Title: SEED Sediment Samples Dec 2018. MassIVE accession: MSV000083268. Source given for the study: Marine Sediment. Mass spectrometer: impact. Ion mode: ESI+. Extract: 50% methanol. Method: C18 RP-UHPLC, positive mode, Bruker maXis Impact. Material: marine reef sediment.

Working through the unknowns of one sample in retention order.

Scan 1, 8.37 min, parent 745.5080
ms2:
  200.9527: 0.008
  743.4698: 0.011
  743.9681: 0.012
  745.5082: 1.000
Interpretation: The ion is C38H74NaO12+. Another ion of the same compound would help confirm this.

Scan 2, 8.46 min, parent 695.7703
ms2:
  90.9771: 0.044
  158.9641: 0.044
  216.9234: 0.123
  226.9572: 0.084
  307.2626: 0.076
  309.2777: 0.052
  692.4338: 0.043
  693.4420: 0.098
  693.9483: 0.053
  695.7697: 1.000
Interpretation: Reads as inorganic or metal-containing ion. This scan alone may not settle the call. Confidence 0.78.

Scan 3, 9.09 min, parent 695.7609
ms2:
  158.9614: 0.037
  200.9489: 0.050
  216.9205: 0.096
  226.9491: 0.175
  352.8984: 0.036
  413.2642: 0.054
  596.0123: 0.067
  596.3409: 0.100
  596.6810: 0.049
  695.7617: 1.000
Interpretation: Reads as inorganic or metal-containing ion. Confidence 0.80.

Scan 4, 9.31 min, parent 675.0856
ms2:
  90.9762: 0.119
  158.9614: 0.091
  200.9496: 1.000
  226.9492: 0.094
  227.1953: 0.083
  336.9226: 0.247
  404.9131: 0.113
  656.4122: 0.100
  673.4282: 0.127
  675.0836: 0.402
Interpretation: Reads as inorganic or metal-containing ion. Confidence 0.80.

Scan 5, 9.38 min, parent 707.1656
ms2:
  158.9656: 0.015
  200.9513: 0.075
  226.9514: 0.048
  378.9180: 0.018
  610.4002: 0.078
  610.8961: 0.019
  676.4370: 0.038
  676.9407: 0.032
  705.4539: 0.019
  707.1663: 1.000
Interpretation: Reads as siloxane background ion. This scan alone may not settle the call. Confidence 0.82.

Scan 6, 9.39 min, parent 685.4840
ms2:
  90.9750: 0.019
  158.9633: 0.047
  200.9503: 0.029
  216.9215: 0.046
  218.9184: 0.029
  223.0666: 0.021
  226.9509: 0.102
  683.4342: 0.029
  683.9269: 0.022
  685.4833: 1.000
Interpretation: Reads as siloxane background ion. This scan alone may not settle the call. Confidence 0.83.

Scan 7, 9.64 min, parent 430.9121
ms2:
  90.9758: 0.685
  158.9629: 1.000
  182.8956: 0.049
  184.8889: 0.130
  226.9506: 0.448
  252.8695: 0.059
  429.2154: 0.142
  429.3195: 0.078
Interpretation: Probably not a sample metabolite as such: salt cluster ion, C6H6O12Na7+. Confidence 0.84.

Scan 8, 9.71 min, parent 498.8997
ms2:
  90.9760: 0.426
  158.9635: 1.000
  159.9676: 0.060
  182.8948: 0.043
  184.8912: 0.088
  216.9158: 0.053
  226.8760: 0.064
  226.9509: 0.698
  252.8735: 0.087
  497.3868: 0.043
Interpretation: Probably not a sample metabolite as such: salt cluster ion, C7H3O10F6Na6+. Confidence 0.96.
